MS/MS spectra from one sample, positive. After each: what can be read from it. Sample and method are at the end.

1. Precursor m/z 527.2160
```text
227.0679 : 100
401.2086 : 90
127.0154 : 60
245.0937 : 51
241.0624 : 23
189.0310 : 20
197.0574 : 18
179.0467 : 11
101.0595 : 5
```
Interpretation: Likely formula C22H40O10P2 ([M+H]+, ion C22H41O10P2+). Estimated probability 0.81. Eluted at 4.1 min.
Candidates for C22H40O10P2 [M+H]+, with the chance of each: 0.14 COP(=O)(OC)OCC(CO)(CO)COP(=O)(OC)Oc1ccc(C(C)(C)C)cc1C(C)(C)C (in silico); 0.86 something else

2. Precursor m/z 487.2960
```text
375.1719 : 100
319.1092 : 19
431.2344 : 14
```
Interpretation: Mass differences fit C4H8 to 431.2344. [M+H]+ of C29H43O4P; best candidate, uncertain: CC(C)(C)c1cc2c(c(C(C)(C)C)c1)OP(=O)(O)Oc1c(cc(C(C)(C)C)cc1C(C)(C)C)C2. Likely class: Organic phosphoric acids and derivatives. Estimated probability 0.54. Eluted at 5.2 min.
Candidates for C29H43O4P [M+H]+, with the chance of each: 0.54 CC(C)(C)c1cc2c(c(C(C)(C)C)c1)OP(=O)(O)Oc1c(cc(C(C)(C)C)cc1C(C)(C)C)C2; 0.04 CC(C)(C)c1ccc2c(C(C)(C)C)c1Cc1c(C(C)(C)C)ccc(c1C(C)(C)C)OP(=O)(O)O2; 0.04 COP1(=O)Oc2c(cc(C(C)(C)C)cc2C(C)(C)C)-c2cc(C(C)(C)C)cc(C(C)(C)C)c2O1; 0.04 CC(C)(C)c1cc2c(c(C(C)(C)C)c1)Cc1c(cc(C(C)(C)C)cc1C(C)(C)C)OP(=O)(O)O2; 0.34 something else

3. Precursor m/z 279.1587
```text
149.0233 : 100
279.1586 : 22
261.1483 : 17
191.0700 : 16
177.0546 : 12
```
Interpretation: Mass differences fit H2O to 261.1483. Tentatively Dibutyl phthalate, CCCCOC(=O)c1ccccc1C(=O)OCCCC or a related isomer (C16H22O4, [M+H]+). Likely class: Benzene and substituted derivatives. Estimated probability 0.69. Eluted at 4.4 min.
Candidates for C16H22O4 [M+H]+, with the chance of each: 0.69 Dibutyl phthalate, CCCCOC(=O)c1ccccc1C(=O)OCCCC; 0.04 Octyl hydrogen phthalate, CCCCCCCCOC(=O)c1ccccc1C(=O)O; 0.27 something else

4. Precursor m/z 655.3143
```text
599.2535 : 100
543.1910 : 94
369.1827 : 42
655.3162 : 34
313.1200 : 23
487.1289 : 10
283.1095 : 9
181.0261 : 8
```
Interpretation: Mass differences fit C4H8 to 599.2535. Candidate ion formulas, none certain: C33H53O9P2+ (100% of fragment height); C38H49NaO6P+ (100% of fragment height). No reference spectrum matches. Eluted at 5.8 min.

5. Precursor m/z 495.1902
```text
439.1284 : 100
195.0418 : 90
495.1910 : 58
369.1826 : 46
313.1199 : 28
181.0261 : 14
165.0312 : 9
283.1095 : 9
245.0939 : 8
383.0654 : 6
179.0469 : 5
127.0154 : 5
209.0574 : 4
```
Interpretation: Mass differences fit C4H8 to 439.1284. Candidate ion formulas, none certain: C21H37O9P2+ (100% of fragment height). The first would be C21H36O9P2 as [M+H]+. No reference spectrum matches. Eluted at 3.7 min.

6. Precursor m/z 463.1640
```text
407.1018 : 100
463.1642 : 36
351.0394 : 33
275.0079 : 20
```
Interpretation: Mass differences fit C4H8 to 407.1018. Candidate ion formulas, none certain: C20H33O8P2+ (100% of fragment height). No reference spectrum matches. Eluted at 4.0 min.

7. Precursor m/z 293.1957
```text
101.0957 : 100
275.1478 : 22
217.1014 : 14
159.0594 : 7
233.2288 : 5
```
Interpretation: Likely formula C14H28O6 ([M+H]+, ion C14H29O6+). This scan alone may not settle the call. Estimated probability 0.87. Eluted at 3.1 min.

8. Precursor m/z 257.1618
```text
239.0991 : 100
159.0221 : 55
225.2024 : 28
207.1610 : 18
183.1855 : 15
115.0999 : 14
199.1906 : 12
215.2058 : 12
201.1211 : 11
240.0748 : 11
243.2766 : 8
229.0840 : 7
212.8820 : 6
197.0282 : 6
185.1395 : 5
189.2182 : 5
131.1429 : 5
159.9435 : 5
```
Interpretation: Best ion formula, uncertain: C14H22N2NaO+. This ion alone may not settle the call. Much of the strong signal is not assigned to this ion. Eluted at 4.2 min.

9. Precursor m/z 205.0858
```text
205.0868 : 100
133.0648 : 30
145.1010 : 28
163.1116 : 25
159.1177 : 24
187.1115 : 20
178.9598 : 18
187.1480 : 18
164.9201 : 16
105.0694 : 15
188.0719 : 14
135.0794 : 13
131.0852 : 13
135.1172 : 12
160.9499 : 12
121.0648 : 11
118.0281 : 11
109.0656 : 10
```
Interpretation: Mass differences fit C2H2O3 to 131.0852. Likely formula C12H12O3 ([M+H]+, ion C12H13O3+). Eluted at 3.2 min.

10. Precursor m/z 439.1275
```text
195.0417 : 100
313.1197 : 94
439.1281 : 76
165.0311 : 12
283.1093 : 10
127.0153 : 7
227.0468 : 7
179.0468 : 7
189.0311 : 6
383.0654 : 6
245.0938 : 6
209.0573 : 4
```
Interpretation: Candidate ion formulas, none certain: C17H29O9P2+ (100% of fragment height); C22H25NaO6P+ (100% of fragment height). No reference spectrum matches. Eluted at 3.8 min.

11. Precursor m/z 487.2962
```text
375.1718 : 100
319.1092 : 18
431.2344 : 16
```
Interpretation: Mass differences fit C4H8 to 431.2344. [M+H]+ of C29H43O4P; best candidate, uncertain: CC(C)(C)c1cc2c(c(C(C)(C)C)c1)OP(=O)(O)Oc1c(cc(C(C)(C)C)cc1C(C)(C)C)C2. Likely class: Organic phosphoric acids and derivatives. Estimated probability 0.54. Eluted at 6.1 min.
Candidates for C29H43O4P [M+H]+, with the chance of each: 0.54 CC(C)(C)c1cc2c(c(C(C)(C)C)c1)OP(=O)(O)Oc1c(cc(C(C)(C)C)cc1C(C)(C)C)C2; 0.04 CC(C)(C)c1ccc2c(C(C)(C)C)c1Cc1c(C(C)(C)C)ccc(c1C(C)(C)C)OP(=O)(O)O2; 0.04 COP1(=O)Oc2c(cc(C(C)(C)C)cc2C(C)(C)C)-c2cc(C(C)(C)C)cc(C(C)(C)C)c2O1; 0.04 CC(C)(C)c1cc2c(c(C(C)(C)C)c1)Cc1c(cc(C(C)(C)C)cc1C(C)(C)C)OP(=O)(O)O2; 0.34 something else

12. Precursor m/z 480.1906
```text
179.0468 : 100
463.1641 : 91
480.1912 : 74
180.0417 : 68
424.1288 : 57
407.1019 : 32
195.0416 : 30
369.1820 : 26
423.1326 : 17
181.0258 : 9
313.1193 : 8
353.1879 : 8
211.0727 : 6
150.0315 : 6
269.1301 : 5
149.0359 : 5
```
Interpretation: Mass differences fit C4H8 to 424.1288. Candidate ion formulas, none certain: C20H36NO8P2+ (100% of fragment height). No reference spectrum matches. Eluted at 3.9 min.

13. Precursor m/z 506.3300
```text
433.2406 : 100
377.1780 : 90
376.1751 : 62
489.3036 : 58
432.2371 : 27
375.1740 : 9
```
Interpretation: Best ion formula, uncertain: C29H47NO4P+. What was isolated is the M+2 isotope of that ion. Eluted at 6.0 min.

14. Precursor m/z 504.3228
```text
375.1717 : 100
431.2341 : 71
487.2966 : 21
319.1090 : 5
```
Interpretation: Mass differences fit NH3 to 487.2966. Best ion formula, uncertain: C29H47NO4P+. Estimated probability 0.59. Eluted at 5.2 min.
Candidates for C29H43O4P [M+NH4]+, with the chance of each: 0.47 CC(C)(C)c1cc2c(c(C(C)(C)C)c1)OP(=O)(O)Oc1c(cc(C(C)(C)C)cc1C(C)(C)C)C2; 0.53 something else

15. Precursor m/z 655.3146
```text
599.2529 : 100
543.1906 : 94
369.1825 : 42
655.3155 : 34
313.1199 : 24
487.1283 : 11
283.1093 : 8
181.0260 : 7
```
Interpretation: Mass differences fit C4H8 to 599.2529. Candidate ion formulas, none certain: C33H53O9P2+ (100% of fragment height); C40H44N2NaO5+ (100% of fragment height). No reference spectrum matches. Eluted at 5.5 min.

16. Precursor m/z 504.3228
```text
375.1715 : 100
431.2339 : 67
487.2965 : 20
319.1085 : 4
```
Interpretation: Best ion formula, uncertain: C29H47NO4P+. Estimated probability 0.59. Eluted at 6.0 min.
Candidates for C29H43O4P [M+NH4]+, with the chance of each: 0.47 CC(C)(C)c1cc2c(c(C(C)(C)C)c1)OP(=O)(O)Oc1c(cc(C(C)(C)C)cc1C(C)(C)C)C2; 0.53 something else

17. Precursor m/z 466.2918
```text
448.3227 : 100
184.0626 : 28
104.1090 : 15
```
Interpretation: Composition C22H45NO7P+; not identified further. This scan alone may not settle the call. Much of the strong signal is not assigned to this ion. Eluted at 5.2 min.

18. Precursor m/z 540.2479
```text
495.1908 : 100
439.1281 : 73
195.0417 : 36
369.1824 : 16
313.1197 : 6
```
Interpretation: Mass differences fit C2H7N to 495.1908. Candidate ion formulas, none certain: C23H44NO9P2+ (100% of fragment height); C28H40NNaO6P+ (100% of fragment height). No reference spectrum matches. Eluted at 4.5 min.

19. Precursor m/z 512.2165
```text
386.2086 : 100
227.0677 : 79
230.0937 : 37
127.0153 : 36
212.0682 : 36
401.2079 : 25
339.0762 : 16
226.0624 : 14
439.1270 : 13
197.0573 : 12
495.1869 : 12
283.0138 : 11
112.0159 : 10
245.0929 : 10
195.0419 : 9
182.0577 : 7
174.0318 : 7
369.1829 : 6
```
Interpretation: Candidate ion formulas, none certain: C21H40NO9P2+ (92% of fragment height). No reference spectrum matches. Eluted at 4.0 min.

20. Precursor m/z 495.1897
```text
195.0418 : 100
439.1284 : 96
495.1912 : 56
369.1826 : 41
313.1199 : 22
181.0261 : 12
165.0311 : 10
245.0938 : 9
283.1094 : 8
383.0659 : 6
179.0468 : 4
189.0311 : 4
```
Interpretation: Mass differences fit C4H8 to 439.1284. Candidate ion formulas, none certain: C21H37O9P2+ (100% of fragment height). The first would be C21H36O9P2 as [M+H]+. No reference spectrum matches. Eluted at 4.6 min.

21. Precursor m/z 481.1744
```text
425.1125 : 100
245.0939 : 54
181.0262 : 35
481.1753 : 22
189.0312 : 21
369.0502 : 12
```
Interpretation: Mass differences fit C4H8 to 425.1125. Candidate ion formulas, none certain: C20H35O9P2+ (100% of fragment height); C25H31NaO6P+ (100% of fragment height). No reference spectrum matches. Eluted at 3.1 min.

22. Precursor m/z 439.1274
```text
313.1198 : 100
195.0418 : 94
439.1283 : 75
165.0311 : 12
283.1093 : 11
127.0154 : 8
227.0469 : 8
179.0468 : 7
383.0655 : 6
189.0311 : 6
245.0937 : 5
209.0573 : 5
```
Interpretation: Candidate ion formulas, none certain: C17H29O9P2+ (100% of fragment height); C22H25NaO6P+ (100% of fragment height). The first would be C17H28O9P2 as [M+H]+. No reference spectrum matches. Eluted at 4.5 min.

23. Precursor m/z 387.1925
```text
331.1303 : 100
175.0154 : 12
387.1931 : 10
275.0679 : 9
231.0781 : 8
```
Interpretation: Mass differences fit C4H8 to 331.1303. Candidate ion formulas, none certain: C19H32O6P+ (100% of fragment height). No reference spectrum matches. Eluted at 4.6 min.

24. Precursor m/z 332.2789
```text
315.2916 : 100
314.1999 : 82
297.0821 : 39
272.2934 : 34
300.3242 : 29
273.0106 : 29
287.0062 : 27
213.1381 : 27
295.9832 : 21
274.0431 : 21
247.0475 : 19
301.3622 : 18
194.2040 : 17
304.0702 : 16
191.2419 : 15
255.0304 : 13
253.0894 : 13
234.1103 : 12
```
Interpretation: Best ion formula, uncertain: C18H38NO4+. Much of the strong signal is not assigned to this ion. Eluted at 5.1 min.

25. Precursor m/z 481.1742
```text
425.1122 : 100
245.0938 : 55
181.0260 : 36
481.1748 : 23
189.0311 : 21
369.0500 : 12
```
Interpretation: Mass differences fit C4H8 to 425.1122. Candidate ion formulas, none certain: C20H35O9P2+ (100% of fragment height). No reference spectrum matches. Eluted at 5.3 min.

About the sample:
Sample origin: Homo sapiens
Acquired on: LTQ Velos ETD
Sample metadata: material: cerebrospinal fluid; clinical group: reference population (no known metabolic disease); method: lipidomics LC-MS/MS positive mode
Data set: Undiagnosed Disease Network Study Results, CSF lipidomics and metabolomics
